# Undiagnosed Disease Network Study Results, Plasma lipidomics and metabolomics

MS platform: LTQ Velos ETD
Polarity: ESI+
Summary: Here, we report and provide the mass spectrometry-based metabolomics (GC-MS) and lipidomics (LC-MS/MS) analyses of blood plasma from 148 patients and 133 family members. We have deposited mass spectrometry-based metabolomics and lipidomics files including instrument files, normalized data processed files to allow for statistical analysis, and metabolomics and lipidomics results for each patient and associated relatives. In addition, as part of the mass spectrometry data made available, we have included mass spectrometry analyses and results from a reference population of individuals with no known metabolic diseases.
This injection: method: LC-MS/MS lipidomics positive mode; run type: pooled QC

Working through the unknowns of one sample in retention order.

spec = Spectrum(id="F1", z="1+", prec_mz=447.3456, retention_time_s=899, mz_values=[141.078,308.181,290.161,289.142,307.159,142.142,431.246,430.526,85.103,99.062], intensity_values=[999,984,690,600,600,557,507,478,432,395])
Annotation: Tentative composition C28H47O4+. Some main peaks are unassigned, so the spectrum may be mixed.

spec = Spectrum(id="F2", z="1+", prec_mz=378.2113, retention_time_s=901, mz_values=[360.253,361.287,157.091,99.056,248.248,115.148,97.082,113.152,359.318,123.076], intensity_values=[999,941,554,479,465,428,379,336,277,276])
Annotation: Fragments with one fitting formula: 115.148 C8H19+.

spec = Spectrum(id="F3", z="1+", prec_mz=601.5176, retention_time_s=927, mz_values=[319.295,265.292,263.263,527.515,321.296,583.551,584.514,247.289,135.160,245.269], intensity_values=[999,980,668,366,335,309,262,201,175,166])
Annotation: Tentative composition C39H69O4+.

spec = Spectrum(id="F4", z="1+", prec_mz=263.2685, retention_time_s=931, mz_values=[132.138,104.992,245.153,245.117,217.158,109.101,245.226,146.154,203.106,123.080], intensity_values=[999,85,40,26,26,25,23,21,21,21], annotation=["C7H18NO+","","","","","","","","",""])
Annotation: Tentative composition C14H35N2O2+. Estimated probability 0.74.

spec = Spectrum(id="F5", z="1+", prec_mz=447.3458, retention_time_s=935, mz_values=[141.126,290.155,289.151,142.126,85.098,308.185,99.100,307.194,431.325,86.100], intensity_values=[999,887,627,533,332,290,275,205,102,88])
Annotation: Tentative composition C28H47O4+. Some main peaks are unassigned, so the spectrum may be mixed.

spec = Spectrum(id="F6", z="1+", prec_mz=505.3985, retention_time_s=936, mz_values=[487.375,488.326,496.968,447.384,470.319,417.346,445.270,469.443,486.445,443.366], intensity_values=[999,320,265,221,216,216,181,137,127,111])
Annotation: Tentative composition C30H53N2O4+. This scan alone may not settle the call.

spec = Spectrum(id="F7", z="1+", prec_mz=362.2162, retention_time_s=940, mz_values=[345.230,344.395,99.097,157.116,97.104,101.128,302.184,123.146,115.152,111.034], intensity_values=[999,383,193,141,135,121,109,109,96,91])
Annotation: Composition C17H32NO7+; not identified further. This scan alone may not settle the call. Some main peaks are unassigned, so the spectrum may be mixed.

spec = Spectrum(id="F8", z="1+", prec_mz=601.5178, retention_time_s=950, mz_values=[601.518,95.085,109.101,121.101,135.117,93.069,123.117,107.085,163.148,97.101], intensity_values=[999,395,273,194,161,158,156,133,119,119], annotation=["C39H69O4+ (precursor)","C7H11+","C8H13+","C9H13+","C10H15+","C7H9+","C9H15+","C8H11+","C12H19+","C7H13+"])
Annotation: Likely formula C39H70O5 ([M+H-H2O]+, ion C39H69O4+). Estimated probability 0.83.

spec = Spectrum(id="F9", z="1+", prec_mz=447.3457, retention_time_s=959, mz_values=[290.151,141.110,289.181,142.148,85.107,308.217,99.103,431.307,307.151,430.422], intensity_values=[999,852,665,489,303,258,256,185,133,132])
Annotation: Tentative composition C28H47O4+. Some main peaks are unassigned, so the spectrum may be mixed.

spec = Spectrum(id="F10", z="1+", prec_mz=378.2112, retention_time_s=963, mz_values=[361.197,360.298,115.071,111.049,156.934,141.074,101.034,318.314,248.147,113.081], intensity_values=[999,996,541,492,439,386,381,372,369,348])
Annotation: Tentative composition C17H32NO8+. This scan alone may not settle the call.

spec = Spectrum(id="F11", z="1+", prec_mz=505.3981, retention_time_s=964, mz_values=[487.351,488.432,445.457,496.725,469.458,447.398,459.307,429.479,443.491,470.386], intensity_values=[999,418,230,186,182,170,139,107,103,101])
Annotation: Tentative composition C30H53N2O4+. This scan alone may not settle the call.

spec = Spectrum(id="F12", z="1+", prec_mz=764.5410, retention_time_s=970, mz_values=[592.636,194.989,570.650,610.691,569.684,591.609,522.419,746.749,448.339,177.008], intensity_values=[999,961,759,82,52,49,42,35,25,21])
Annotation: Tentative composition C40H79NO10P+. This scan alone may not settle the call. Some main peaks are unassigned, so the spectrum may be mixed.

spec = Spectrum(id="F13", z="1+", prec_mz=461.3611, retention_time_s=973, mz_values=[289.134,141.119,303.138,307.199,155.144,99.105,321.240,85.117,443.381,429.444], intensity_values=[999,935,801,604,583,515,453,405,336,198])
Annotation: Tentative composition C29H49O4+. This scan alone may not settle the call. Some main peaks are unassigned, so the spectrum may be mixed.

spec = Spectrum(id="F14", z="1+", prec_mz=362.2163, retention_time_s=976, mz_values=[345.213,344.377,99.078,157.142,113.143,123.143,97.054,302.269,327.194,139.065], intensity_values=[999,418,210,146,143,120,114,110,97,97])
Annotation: Composition C17H32NO7+; not identified further. This scan alone may not settle the call.

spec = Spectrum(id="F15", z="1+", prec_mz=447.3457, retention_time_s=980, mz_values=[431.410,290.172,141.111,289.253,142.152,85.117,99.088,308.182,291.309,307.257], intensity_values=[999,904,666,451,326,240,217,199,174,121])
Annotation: Tentative composition C28H47O4+. This scan alone may not settle the call. Some main peaks are unassigned, so the spectrum may be mixed.
